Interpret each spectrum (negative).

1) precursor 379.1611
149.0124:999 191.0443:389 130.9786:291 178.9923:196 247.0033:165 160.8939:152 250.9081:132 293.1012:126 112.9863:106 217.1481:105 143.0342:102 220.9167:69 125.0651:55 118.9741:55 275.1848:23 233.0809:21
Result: Best ion formula, uncertain: C16H27O10-. Another ion of the same compound would help confirm this. Much of the strong signal is not assigned to this ion. Retention time: 36.5 min. CE 35.

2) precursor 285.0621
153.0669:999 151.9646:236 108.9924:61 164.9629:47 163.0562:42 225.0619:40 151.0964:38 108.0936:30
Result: Ranked ion formulas (unconfirmed): C10H13ClF3N2O2- (55% of fragment height). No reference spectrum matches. Retention time: 35.3 min. CE 35.

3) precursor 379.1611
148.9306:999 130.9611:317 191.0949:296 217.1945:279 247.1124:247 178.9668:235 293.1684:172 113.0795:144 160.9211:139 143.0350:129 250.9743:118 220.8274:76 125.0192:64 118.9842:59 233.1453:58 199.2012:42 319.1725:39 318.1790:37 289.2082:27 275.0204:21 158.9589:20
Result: Best ion formula, uncertain: C16H27O10-. Another ion of the same compound would help confirm this. Much of the strong signal is not assigned to this ion. Retention time: 36.5 min. CE 35.

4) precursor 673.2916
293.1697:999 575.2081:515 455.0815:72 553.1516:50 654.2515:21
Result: Ranked ion formulas (unconfirmed): C33H45N4O9S- (76% of fragment height). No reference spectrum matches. Retention time: 36.6 min. CE 35.

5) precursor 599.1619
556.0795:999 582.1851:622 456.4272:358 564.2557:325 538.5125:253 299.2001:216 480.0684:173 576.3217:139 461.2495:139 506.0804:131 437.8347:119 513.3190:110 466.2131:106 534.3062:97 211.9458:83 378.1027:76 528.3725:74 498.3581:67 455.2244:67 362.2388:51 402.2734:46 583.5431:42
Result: Best ion formula, uncertain: C26H31O16-. A better scan would help confirm this. Much of the strong signal is not assigned to this ion. Retention time: 35.8 min. CE 35.

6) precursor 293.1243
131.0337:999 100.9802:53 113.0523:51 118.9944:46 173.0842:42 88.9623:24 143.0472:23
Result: Ranked ion formulas (unconfirmed): C13H17N4O4- (46% of fragment height). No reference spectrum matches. Retention time: 36.5 min. CE 35.

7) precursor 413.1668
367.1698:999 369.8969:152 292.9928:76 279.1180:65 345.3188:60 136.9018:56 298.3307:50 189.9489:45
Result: Ranked ion formulas (unconfirmed): C27H26O2P- (44% of fragment height). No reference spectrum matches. Retention time: 35.4 min. CE 35.

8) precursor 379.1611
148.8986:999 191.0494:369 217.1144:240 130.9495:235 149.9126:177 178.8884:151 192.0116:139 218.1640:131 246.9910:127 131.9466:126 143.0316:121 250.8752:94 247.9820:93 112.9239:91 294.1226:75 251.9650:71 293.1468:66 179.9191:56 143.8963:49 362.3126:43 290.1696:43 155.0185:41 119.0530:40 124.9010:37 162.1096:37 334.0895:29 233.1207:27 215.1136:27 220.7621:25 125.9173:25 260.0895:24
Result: Best ion formula, uncertain: C16H27O10-. Another ion of the same compound would help confirm this. Much of the strong signal is not assigned to this ion. Retention time: 36.5 min. CE 35.

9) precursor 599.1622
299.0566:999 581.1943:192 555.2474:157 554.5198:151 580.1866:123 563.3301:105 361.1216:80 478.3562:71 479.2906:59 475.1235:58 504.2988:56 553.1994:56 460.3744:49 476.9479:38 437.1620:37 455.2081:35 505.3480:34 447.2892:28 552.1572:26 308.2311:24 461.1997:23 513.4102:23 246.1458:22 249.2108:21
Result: Best ion formula, uncertain: C26H31O16-. Retention time: 35.7 min. CE 35.
Peaks: 475.1235 = C23H23O11- | 299.0566 = C16H11O6-

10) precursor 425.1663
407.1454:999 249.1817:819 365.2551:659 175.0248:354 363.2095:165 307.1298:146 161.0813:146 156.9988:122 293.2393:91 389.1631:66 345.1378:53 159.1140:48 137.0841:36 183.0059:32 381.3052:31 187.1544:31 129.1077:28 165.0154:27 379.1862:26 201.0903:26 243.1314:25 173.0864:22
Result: Best ion formula, uncertain: C17H29O12-. Much of the strong signal is not assigned to this ion. Retention time: 36.2 min. CE 35.

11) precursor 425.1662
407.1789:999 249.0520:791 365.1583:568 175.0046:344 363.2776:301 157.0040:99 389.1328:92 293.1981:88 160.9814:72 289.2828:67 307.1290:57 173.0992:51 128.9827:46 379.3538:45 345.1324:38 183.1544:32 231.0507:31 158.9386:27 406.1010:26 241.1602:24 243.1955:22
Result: Best ion formula, uncertain: C17H29O12-. A better scan would help confirm this. Much of the strong signal is not assigned to this ion. Retention time: 36.2 min. CE 35.

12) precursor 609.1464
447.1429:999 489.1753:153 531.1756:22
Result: Best ion formula, uncertain: C27H29O16-. Retention time: 36.2 min. CE 35.

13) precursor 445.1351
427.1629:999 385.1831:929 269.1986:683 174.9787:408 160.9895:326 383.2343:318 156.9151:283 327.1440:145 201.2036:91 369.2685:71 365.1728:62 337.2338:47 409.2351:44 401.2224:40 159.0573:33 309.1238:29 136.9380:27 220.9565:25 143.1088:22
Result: Best ion formula, uncertain: C19H25O12-. Much of the strong signal is not assigned to this ion. Retention time: 35.4 min. CE 35.

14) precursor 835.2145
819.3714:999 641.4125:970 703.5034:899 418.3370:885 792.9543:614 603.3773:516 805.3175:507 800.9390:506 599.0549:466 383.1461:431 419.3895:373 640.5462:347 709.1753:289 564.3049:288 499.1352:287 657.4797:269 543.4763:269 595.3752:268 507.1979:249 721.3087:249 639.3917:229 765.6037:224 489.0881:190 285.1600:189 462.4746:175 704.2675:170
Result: Best ion formula, uncertain: C34H43O24-. Much of the strong signal is not assigned to this ion. Retention time: 36.0 min. CE 35.

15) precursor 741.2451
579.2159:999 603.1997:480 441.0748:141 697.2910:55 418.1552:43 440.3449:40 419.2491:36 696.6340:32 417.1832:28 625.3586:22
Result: Ranked ion formulas (unconfirmed): C34H47O14P2- (72% of fragment height); C43H37N2O10- (67% of fragment height). The first would be C34H48O14P2 as [M-H]-. Assuming C34H47O14P2-: fragment formulas: 579.2159 C32H36O8P-, 441.0748 C22H18O8P-. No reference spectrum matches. Retention time: 36.0 min. CE 35.

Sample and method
Listed for the study as a whole: Petroselinum crispum, blank sample
Acquired on: LTQ-FT (Thermo Fisher Scientific)
This injection: organism: Petroselinum crispum; tissue: shoot; cultivar: Paramount
Study: LC-MS analysis of parsley
Repository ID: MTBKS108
